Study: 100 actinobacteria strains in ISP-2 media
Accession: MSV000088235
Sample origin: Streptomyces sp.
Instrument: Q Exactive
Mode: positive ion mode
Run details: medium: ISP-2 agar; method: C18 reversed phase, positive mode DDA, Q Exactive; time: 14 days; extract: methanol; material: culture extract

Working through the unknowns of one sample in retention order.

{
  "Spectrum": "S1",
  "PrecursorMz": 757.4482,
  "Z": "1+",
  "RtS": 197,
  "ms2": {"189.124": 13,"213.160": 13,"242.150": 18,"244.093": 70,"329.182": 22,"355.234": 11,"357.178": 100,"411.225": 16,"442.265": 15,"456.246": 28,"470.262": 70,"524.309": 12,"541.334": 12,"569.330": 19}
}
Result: No formula scored well. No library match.

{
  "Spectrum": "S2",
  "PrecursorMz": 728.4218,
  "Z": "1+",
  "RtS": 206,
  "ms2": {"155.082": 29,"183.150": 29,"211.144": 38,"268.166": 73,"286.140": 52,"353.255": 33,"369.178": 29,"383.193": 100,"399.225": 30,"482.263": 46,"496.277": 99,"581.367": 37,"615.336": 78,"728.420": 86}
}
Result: Small ions: 155.082 C7H11N2O2+. No formula scored well. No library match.

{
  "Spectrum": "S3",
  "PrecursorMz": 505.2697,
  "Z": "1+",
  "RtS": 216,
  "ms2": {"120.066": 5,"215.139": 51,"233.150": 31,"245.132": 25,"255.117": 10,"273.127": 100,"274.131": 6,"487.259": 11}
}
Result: Precursor loses H2O to 487.259. Candidate ion formulas, none certain: C30H37N2O5+ 0.88. Top candidate: [M+H]+ of C30H36N2O5. If C30H37N2O5+: fragments: 487.259 C30H35N2O4+, 273.127 C20H17O+, 255.117 C20H15+, 245.132 C19H17+, 233.150 C10H21N2O4+, 215.139 C10H19N2O3+, 120.066 C4H10NO3+. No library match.

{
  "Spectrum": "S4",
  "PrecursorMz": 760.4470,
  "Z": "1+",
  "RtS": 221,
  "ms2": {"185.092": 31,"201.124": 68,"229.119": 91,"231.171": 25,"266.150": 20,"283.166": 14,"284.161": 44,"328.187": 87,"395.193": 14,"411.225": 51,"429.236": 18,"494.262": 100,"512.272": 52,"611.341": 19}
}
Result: No formula scored well. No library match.

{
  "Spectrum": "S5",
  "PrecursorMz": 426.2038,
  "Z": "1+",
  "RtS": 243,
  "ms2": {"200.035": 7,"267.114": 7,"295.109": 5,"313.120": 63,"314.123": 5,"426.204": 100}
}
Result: Ion C18H33N3NaO5S+, likely [M+Na]+ of C18H33N3O5S; structure open. Estimated probability 0.81.
Candidates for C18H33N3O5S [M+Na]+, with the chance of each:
- CSCCC(NC=O)C(=O)NC(CC(C)C)C(=O)NC(CC(C)C)C(=O)O 0.46
- none of these 0.54
Fragment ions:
- 200.035: C6H11NNaO3S+
- 267.114: C11H20N2NaO2S+
- 295.109: C12H20N2NaO3S+
- 313.120: C12H22N2NaO4S+
- 426.204: precursor

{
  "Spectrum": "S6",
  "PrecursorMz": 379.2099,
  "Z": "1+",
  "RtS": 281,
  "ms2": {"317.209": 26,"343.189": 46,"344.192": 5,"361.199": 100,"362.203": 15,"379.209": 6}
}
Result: Ion C19H32NaO6+, likely [M+Na]+ of C19H32O6; structure open. This ion alone may not settle the call. Estimated probability 0.90.
Fragment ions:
- 317.209: C18H30NaO3+ (CH2O3 lost)
- 361.199: C19H30NaO5+ (H2O lost)
- 379.209: precursor
